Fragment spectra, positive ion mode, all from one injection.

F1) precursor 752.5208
752.519 [26] C40H76NNaO8P+ (precursor), 613.558 [4], 578.517 [5] C36H68NO4+, 577.519 [4], 569.447 [5], 185.076 [5], 184.072 [100], 146.982 [12]
Result: Ion formula C40H76NNaO8P+; adduct and structure open. Likely class: Glycerophospholipids. A better scan would help confirm this. Retention time: 13.1 min.

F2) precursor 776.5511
773.519 [6], 772.523 [9], 739.523 [4], 340.292 [7], 339.288 [16] C21H39O3+, 195.004 [7] C5H8O6P+, 184.073 [100], 125.002 [5]
Result: Tentative composition C45H79NO7P+. Retention time: 12.7 min.

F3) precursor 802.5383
802.538 [33], 798.533 [4], 620.473 [7], 619.470 [11], 195.002 [9] C3H9NaO6P+, 184.073 [100], 146.981 [15], 124.999 [4]
Result: Tentative composition C44H78NNaO8P+. Likely class: Glycerophospholipids. A better scan would help confirm this. Retention time: 12.9 min.

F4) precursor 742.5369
742.532 [19], 740.530 [7], 734.577 [6], 731.530 [6], 726.495 [7], 600.502 [9], 599.493 [18], 553.512 [15], 552.501 [47], 551.500 [100] C35H67O4+, 313.270 [8], 306.277 [8] C20H36NO+, 239.236 [14] C16H31O+, 195.003 [22], 185.077 [8], 184.073 [76], 146.982 [9], 123.116 [7] C9H15+
Result: Tentative composition C41H77NO8P+. A better scan would help confirm this. Retention time: 12.7 min.

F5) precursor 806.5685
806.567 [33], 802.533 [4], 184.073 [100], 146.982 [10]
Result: Likely formula C46H80NO8P ([M+H]+, ion C46H81NO8P+). Likely class: Glycerophospholipids. Retention time: 13.1 min.

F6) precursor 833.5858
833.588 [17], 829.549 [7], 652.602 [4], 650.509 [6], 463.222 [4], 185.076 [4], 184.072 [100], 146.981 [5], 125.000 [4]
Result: Likely the lipid PC 40:7 (C48H82NO8P, [M+H]+). What was isolated is the M+1 isotope of that ion. Retention time: 13.3 min.

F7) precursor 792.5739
790.545 [9], 649.521 [8], 605.542 [13], 604.539 [42], 603.537 [100] C39H71O4+, 340.291 [4], 339.289 [17] C21H39O3+, 265.252 [11] C18H33O+, 247.242 [7] C18H31+, 198.974 [15], 184.073 [20], 135.117 [5] C10H15+, 121.099 [5]
Result: Tentative composition C42H83NO10P+. Likely class: Glycerophospholipids. A better scan would help confirm this. Retention time: 12.9 min.

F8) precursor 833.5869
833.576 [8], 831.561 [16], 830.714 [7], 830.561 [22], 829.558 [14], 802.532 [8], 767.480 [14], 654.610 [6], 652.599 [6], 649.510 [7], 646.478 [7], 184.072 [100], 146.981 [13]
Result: Likely the lipid PC 40:7 (C48H82NO8P, [M+H]+). What was isolated is the M+1 isotope of that ion. Retention time: 12.7 min.

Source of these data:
Source: Homo sapiens
MS platform: maXis
Material: lung tissue
Clinical group: cystic fibrosis
Extract: ethyl acetate:methanol:water 2:2:1
Dataset: Cystic Fibrosis Human lung tissue
